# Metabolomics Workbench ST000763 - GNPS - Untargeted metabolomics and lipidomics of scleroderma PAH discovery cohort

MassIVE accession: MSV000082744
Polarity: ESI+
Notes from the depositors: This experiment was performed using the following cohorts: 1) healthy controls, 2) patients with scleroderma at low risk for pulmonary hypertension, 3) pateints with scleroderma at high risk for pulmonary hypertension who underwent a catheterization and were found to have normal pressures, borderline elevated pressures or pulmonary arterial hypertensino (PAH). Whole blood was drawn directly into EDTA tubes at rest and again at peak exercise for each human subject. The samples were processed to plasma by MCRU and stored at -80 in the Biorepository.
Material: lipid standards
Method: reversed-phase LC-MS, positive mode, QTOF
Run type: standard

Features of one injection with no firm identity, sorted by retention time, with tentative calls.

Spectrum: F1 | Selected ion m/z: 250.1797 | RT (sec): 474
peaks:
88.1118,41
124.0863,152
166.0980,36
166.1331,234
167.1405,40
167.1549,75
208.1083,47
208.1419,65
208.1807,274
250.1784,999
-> By mass alone: 88.1118 C5H14N+.

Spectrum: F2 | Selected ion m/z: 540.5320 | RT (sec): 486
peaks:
88.1138,6
256.2635,92 "C16H34NO+"
274.2763,6
311.2940,104 "C20H39O2+"
327.2059,6
413.2755,9
523.4205,10
523.5071,9 "C34H67O3+ (NH3 lost)"
540.5349,999 "C34H70NO3+ precursor"
-> Tentative composition C34H70NO3+. Estimated probability 0.71.

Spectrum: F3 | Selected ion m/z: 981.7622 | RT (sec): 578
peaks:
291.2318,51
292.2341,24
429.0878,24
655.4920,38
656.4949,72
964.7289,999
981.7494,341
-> Tentative composition C63H101N2O6+. Another ion of the same compound would help confirm this.

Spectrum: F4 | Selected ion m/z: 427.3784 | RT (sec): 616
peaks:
88.1136,353
102.1292,222
121.1019,74 "C9H13+"
139.1122,124 "C9H15O+"
185.1175,840 "C10H17O3+"
297.2448,100
315.2540,123 "C18H35O4+ (C8H16 lost)"
340.1857,58
340.2190,83
427.3774,999 "C26H51O4+ precursor"
-> Ion C26H51O4+, likely [M+H]+ of C26H50O4; structure open. Estimated probability 0.96.
Possible structures for C26H50O4 [M+H]+ (probability): Dioctyl sebacate, CCCCCCCCOC(=O)CCCCCCCCC(=O)OCCCCCCCC, p=0.30; bis (2ethylhexyl) sebacate, CCCCC(CC)COC(=O)CCCCCCCCC(=O)OCC(CC)CCCC, p=0.13; bis(6-methylheptyl) decanedioate, CC(C)CCCCCOC(=O)CCCCCCCCC(=O)OCCCCCC(C)C, p=0.03; other, p=0.54

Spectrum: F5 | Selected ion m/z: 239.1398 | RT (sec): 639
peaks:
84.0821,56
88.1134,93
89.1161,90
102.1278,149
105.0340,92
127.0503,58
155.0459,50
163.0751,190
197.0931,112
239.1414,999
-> Mass differences fit C3H6 to 197.0931. By mass alone: 127.0503 C5H7N2O2+, 102.1278 C6H16N+. Tentative formulas, best first: C12H19N2O3+ 0.15.

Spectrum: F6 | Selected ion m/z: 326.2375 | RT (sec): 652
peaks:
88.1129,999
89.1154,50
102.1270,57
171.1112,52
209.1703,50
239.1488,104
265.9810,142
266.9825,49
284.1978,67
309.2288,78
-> By mass alone: 102.1270 C6H16N+, 88.1129 C5H14N+.

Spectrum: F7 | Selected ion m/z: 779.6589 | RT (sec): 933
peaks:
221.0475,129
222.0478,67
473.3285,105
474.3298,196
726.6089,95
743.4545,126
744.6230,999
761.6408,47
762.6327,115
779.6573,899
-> Mass differences fit NH3 to 762.6327, H2O + NH3 to 744.6230.

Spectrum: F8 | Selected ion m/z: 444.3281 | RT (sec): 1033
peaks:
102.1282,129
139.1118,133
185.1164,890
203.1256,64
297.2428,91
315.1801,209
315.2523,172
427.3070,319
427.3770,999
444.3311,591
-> By mass alone: 102.1282 C6H16N+.
